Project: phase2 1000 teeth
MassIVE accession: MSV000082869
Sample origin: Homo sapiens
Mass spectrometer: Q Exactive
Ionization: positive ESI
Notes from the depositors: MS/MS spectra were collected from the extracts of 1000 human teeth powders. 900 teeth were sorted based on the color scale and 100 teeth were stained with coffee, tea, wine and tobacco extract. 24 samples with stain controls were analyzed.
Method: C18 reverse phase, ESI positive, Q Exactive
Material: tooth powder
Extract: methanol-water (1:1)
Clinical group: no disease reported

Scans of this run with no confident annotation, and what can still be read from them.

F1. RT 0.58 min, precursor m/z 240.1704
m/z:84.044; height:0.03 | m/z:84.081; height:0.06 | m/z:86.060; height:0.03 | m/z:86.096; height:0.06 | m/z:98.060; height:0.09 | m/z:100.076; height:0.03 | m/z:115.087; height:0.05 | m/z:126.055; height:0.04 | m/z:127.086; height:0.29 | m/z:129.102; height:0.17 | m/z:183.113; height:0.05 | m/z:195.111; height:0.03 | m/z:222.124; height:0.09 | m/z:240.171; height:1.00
Fragment formulas: 129.102 C6H13N2O+, 127.086 C6H11N2O+, 98.060 C5H8NO+, 84.081 C5H10N+. Tentative composition C12H22N3O2+. Confidence 0.77.

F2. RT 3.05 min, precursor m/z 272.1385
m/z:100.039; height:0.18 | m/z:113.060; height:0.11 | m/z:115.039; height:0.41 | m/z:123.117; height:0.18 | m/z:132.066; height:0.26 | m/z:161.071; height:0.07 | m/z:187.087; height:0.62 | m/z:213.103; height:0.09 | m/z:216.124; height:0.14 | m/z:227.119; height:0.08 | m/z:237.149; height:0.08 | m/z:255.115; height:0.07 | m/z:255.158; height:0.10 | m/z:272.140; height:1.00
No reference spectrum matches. Formula: undetermined. By mass alone: 123.117 C9H15+, 113.060 C6H9O2+, 100.039 C4H6NO2+.

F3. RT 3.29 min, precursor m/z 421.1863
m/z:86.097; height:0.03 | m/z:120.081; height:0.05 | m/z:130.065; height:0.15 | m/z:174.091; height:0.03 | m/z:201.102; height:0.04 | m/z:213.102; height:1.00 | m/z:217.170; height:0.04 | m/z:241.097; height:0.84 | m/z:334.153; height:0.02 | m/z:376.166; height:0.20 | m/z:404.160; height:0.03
Assigned ions: 376.166 C22H22N3O3+, 241.097 C14H13N2O2+, 213.102 C13H13N2O+, 130.065 C9H8N+. Ion C23H25N4O4+, likely [M+H]+ of C23H24N4O4; structure open. Confidence 0.74.
